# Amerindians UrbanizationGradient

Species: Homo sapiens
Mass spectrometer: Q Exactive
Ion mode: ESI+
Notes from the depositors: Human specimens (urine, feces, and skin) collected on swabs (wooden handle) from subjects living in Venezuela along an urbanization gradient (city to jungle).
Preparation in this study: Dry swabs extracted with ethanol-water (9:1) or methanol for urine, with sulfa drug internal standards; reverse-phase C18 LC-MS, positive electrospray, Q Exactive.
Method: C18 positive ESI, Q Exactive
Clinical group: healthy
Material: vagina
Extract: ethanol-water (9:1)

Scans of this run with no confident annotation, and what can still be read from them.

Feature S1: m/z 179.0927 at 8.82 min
TOP (> 60 %): m/z 137.082 [C6H9N4+ (loss of C2H2O)]
MID (5–25 %): m/z 179.093 [C8H11N4O+ precursor], 155.975, 147.044, 119.049, 95.060 [C5H7N2+ (loss of C3H4N2O)]
LOW (≤ 5 %): m/z 174.985, 172.952, 161.096, 161.083, 161.060, 151.112, 141.959, 133.101, 133.065, 121.910, 121.065, 120.056, 119.085, 107.857, 105.070, 100.039, 95.086, 91.054, 88.022, 81.070, 58.066, 55.018
What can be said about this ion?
Ion C8H11N4O+, likely [M+H]+ of C8H10N4O; structure open. A better scan would help confirm this.

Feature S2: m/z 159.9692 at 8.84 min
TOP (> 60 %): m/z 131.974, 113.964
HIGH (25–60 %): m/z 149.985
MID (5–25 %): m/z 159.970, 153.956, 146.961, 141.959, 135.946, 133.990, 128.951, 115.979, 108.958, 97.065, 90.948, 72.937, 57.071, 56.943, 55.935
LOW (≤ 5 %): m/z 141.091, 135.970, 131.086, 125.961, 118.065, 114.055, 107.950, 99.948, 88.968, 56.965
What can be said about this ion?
Likely inorganic or metal-containing ion.

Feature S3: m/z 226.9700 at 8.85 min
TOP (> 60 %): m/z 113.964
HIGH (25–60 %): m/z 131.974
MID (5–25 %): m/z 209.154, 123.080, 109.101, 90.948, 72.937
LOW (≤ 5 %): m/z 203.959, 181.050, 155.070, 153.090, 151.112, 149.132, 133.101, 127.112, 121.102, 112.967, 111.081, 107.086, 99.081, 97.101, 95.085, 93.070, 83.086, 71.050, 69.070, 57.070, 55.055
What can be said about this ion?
Probably not a sample metabolite as such: iron adduct ion, FeC7H9NO2S+.

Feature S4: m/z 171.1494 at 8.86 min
TOP (> 60 %): m/z 171.149 [C9H19N2O+ precursor], 89.071 [C3H9N2O+ (loss of C6H10)]
HIGH (25–60 %): m/z 83.086 [C6H11+ (loss of C3H8N2O)], 72.045 [C3H6NO+ (loss of C6H13N)]
MID (5–25 %): m/z 148.977, 139.039, 125.096, 111.044, 107.086 [C8H11+ (loss of CH8N2O)], 97.101 [C7H13+ (loss of C2H6N2O)], 93.070 [C7H9+ (loss of C2H10N2O)], 81.070 [C6H9+ (loss of C3H10N2O)], 79.054 [C6H7+ (loss of C3H12N2O)], 69.070 [C5H9+ (loss of C4H10N2O)], 67.055 [C5H7+ (loss of C4H12N2O)], 56.965, 55.055 [C4H7+ (loss of C5H12N2O)]
LOW (≤ 5 %): m/z 153.128, 135.117, 131.974, 111.080, 109.101, 99.044, 97.065, 95.086, 73.029, 72.937, 57.070
What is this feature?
Ion C9H19N2O+, likely [M+H]+ of C9H18N2O; structure open. A better scan would help confirm this.
Candidates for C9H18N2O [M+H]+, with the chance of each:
  3-Cyclohexyl-1,1-dimethylurea, CN(C)C(=O)NC1CCCCC1 0.47
  N,N,4,4,6-pentamethyl-5,6-dihydro-1,3-oxazin-2-amine, CC1CC(C)(C)N=C(N(C)C)O1 0.08
  not listed 0.45

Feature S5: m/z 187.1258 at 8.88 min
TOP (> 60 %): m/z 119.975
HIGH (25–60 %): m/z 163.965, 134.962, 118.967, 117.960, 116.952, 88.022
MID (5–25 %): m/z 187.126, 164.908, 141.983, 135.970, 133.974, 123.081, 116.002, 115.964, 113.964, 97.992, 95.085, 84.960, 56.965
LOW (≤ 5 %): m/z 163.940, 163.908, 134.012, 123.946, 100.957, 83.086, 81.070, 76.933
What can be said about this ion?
Tentative composition C9H19N2S+. This spectrum alone may not be enough to confirm it. Much of the strong signal is not assigned to this ion.

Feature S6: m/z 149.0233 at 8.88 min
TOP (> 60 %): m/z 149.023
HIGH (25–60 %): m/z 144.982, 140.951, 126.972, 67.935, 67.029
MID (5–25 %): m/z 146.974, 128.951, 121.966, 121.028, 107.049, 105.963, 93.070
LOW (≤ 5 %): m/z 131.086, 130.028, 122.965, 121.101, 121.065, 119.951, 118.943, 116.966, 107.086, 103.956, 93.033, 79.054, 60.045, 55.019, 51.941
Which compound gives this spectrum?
Tentative composition C8H5O3+. A better scan would help confirm this. Much of the strong signal is not assigned to this ion.

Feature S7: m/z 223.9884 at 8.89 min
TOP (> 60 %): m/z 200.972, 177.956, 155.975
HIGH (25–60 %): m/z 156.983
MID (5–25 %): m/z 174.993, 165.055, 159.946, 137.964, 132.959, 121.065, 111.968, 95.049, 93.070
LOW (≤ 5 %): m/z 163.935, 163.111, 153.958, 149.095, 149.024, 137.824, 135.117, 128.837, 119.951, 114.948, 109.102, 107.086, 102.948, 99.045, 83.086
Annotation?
Likely inorganic or metal-containing ion.

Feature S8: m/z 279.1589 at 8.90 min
TOP (> 60 %): m/z 149.023 [C8H5O3+ (loss of C8H18O)]
HIGH (25–60 %): m/z 57.070 [C4H9+]
LOW (≤ 5 %): m/z 167.034, 125.059, 112.046, 99.080, 95.085, 81.070, 69.070, 68.023, 67.055
Annotation?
Ion C16H23O4+, likely [M+H]+ of C16H22O4; structure open. Likely class: Benzene and substituted derivatives.
Candidates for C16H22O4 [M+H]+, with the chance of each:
  Dibutyl phthalate, CCCCOC(=O)c1ccccc1C(=O)OCCCC 0.30
  Diisobutyl phthalate, CC(C)COC(=O)c1ccccc1C(=O)OCC(C)C 0.08
  not listed 0.62

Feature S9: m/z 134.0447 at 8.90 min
TOP (> 60 %): m/z 88.039 [C3H6NO2+ (loss of CH2O2)]
MID (5–25 %): m/z 107.086, 94.053, 93.045, 90.055 [C3H8NO2+ (loss of CO2)]
LOW (≤ 5 %): m/z 134.045 [C4H8NO4+ precursor], 128.978, 119.973, 116.071, 115.086, 107.049, 105.070, 91.054, 79.055, 74.024, 64.928, 56.965, 55.018
Annotation?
[M+H]+ of C4H7NO4; best candidate, uncertain: Aspartic acid, NC(CC(=O)O)C(=O)O. Likely class: Carboxylic acids and derivatives.
Candidates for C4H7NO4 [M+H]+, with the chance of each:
  Aspartic acid, NC(CC(=O)O)C(=O)O 0.69
  2-(carboxyamino)propanoic acid, CC(NC(=O)O)C(=O)O 0.04
  not listed 0.27

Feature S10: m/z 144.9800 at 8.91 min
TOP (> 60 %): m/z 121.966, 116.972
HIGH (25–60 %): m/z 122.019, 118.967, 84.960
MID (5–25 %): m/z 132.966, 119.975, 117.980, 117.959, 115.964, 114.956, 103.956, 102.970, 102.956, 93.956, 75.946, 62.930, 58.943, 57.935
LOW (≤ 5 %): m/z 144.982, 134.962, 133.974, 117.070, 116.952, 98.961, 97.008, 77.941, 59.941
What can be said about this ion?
Likely inorganic or metal-containing ion.

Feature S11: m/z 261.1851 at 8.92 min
TOP (> 60 %): m/z 261.185 [C17H25O2+ precursor]
HIGH (25–60 %): m/z 57.070 [C4H9+]
MID (5–25 %): m/z 205.122 [C13H17O2+ (loss of C4H8)], 149.024
LOW (≤ 5 %): m/z 179.047, 149.060 [C9H9O2+ (loss of C8H16)]
Identity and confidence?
Tentative composition C17H25O2+.
Candidates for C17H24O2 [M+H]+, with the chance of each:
  3-(3,5-ditert-butyl-2-hydroxyphenyl)prop-2-enal, CC(C)(C)c1cc(C=CC=O)c(O)c(C(C)(C)C)c1 0.08
  3-(2,5-ditert-butyl-4-hydroxyphenyl)prop-2-enal, CC(C)(C)c1cc(C=CC=O)c(C(C)(C)C)cc1O 0.05
  not listed 0.87

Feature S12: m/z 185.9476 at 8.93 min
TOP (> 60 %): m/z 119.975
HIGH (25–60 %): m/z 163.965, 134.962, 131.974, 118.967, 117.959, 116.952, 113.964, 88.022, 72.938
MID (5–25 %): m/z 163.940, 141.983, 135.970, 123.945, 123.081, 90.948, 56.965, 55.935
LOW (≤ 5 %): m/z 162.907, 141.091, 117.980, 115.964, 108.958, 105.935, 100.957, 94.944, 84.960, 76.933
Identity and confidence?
Likely inorganic or metal-containing ion.

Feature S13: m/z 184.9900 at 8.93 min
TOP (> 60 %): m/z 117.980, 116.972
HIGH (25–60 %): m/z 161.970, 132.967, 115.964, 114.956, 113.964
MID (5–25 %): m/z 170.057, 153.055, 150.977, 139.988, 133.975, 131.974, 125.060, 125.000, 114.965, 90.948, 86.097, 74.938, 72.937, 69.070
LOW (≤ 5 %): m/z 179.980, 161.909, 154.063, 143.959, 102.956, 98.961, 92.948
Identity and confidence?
Likely inorganic or metal-containing ion.

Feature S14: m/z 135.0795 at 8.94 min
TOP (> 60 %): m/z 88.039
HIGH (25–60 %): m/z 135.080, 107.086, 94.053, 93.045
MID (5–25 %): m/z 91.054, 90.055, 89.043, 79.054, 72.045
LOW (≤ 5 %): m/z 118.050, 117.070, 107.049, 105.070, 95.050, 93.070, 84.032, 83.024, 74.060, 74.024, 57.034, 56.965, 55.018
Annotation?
Losses from the precursor: CO to 107.086. Small ions: 107.086 C8H11+, 93.045 C5H5N2+, 91.054 C7H7+, 79.054 C6H7+.

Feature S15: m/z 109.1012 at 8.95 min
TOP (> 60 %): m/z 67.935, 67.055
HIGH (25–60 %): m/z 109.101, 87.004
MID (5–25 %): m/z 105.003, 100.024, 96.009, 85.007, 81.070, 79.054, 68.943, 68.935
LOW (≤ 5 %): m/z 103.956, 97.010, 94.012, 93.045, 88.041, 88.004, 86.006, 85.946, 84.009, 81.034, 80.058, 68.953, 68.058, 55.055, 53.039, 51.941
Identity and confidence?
Ion formula C8H13+; adduct and structure open. Much of the strong signal is not assigned to this ion.

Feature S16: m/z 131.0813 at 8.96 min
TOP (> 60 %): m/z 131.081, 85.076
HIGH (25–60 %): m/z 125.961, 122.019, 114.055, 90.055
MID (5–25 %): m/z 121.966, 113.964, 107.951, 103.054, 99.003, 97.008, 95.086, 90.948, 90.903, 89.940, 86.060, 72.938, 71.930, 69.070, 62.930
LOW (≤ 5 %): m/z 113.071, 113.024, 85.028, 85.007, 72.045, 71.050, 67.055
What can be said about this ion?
Ion formula C5H11N2O2+; adduct and structure open.

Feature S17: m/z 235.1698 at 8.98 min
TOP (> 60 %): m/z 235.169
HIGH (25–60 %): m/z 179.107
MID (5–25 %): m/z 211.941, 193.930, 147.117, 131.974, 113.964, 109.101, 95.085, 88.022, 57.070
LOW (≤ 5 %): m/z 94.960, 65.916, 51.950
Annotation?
Ion C15H23O2+, likely [M+H]+ of C15H22O2; structure open.

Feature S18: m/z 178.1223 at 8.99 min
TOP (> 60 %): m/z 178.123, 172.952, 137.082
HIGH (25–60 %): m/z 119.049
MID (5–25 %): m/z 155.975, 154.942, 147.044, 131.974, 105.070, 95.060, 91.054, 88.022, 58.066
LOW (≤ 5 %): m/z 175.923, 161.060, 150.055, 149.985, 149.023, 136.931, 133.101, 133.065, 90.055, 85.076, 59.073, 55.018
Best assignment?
Tentative composition C11H16NO+. This ion alone may not settle the call.

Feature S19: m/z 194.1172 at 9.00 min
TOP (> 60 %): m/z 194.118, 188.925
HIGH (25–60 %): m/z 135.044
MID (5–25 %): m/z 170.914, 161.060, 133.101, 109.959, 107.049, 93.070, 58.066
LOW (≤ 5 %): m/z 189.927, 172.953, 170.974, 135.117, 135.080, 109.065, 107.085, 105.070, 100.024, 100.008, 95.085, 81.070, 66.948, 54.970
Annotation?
Ion formula C11H16NO2+; adduct and structure open.
